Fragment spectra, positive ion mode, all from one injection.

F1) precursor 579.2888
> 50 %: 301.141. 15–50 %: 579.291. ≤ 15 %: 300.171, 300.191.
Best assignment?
The ion is C32H44NaO8+. This scan alone may not settle the call. Retention time: 672 s.

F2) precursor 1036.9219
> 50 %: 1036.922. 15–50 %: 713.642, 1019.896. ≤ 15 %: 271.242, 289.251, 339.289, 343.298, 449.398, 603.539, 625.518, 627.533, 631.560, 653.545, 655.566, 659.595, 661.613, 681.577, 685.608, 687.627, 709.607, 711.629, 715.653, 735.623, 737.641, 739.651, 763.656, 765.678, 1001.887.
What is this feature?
Mass differences fit NH3 to 1019.896. Assigned ions: 1019.896 C67H119O6+, 737.641 C49H85O4+, 713.642 C47H85O4+, 685.608 C45H81O4+, 659.595 C43H79O4+, 627.533 C41H71O4+. Best ion formula, uncertain: C67H122NO6+. Retention time: 673 s.

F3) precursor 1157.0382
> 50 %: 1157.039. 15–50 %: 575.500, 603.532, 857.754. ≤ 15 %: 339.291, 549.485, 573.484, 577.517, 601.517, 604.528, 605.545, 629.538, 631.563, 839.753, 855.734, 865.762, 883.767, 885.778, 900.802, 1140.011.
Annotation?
Mass differences fit NH3 to 1140.011. Fragment formulas: 1140.011 C73H135O8+, 857.754 C55H101O6+. C73H138NO8+; most likely C73H134O8 as [M+NH4]+. No structure assigned. Retention time: 681 s.

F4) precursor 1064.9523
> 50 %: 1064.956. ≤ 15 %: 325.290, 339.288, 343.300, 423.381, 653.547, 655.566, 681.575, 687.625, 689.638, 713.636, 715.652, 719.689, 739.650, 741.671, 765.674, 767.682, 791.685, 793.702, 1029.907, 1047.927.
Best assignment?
Mass differences fit NH3 to 1047.927. Fragment formulas: 1047.927 C69H123O6+, 765.674 C51H89O4+, 741.671 C49H89O4+, 687.625 C45H83O4+, 653.547 C43H73O4+, 343.300 C24H39O+. C69H126NO6+; most likely C69H122O6 as [M+NH4]+. No structure assigned. Class: Glycerolipids. Retention time: 688 s.

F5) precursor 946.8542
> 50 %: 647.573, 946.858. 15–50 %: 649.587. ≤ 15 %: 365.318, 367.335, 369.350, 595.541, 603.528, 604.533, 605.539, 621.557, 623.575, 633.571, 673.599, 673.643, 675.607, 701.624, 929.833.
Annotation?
Assigned ions: 647.573 C45H75O2+, 623.575 C43H75O2+. Best ion formula, uncertain: C63H112NO4+. Retention time: 696 s.
Candidates for C63H108O4 [M+NH4]+, with the chance of each: CCCCCC=CCC=CCCCCCCCC(=O)OC(CC=CCCCCCCCC(=O)OC1CCC2(C)C(=CCC3C2CCC2(C)C(C(C)CCCC(C)C)CCC32)C1)CCCCCC (in silico), p=15%; something else, p=85%

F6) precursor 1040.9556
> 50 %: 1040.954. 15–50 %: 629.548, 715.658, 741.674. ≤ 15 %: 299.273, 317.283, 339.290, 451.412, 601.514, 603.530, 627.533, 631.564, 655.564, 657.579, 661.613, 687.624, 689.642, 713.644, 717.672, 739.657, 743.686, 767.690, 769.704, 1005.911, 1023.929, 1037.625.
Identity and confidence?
Mass differences fit NH3 to 1023.929. Main product ions: 741.674 C49H89O4+, 715.658 C47H87O4+, 629.548 C41H73O4+. C67H126NO6+; most likely C67H122O6 as [M+NH4]+. No structure assigned. Retention time: 698 s.

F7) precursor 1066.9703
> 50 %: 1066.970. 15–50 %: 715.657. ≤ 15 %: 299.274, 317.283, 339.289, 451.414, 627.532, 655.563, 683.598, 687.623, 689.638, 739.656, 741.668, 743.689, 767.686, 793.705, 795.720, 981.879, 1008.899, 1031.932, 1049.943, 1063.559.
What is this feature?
Mass differences fit NH3 to 1049.943, H2O + NH3 to 1031.932. Fragment formulas: 767.686 C51H91O4+, 715.657 C47H87O4+, 655.563 C43H75O4+. C69H128NO6+; most likely C69H124O6 as [M+NH4]+. No structure assigned. Retention time: 701 s.

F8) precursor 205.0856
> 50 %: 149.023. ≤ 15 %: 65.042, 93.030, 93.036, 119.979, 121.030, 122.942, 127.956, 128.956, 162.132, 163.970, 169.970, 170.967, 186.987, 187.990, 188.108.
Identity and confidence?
Mass differences fit C4H8 to 149.023. [M+H-H2O]+ of C12H14O4; probably Monobutyl phthalate, CCCCOC(=O)c1ccccc1C(=O)O or a near isomer. Class: Benzene and substituted derivatives. Retention time: 702 s.
Candidates for C12H14O4 [M+H-H2O]+, with the chance of each: Monobutyl phthalate, CCCCOC(=O)c1ccccc1C(=O)O, p=40%; something else, p=60%

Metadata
Sample: method: positive mode QTOF lipidomics; run type: pooled QC
Project: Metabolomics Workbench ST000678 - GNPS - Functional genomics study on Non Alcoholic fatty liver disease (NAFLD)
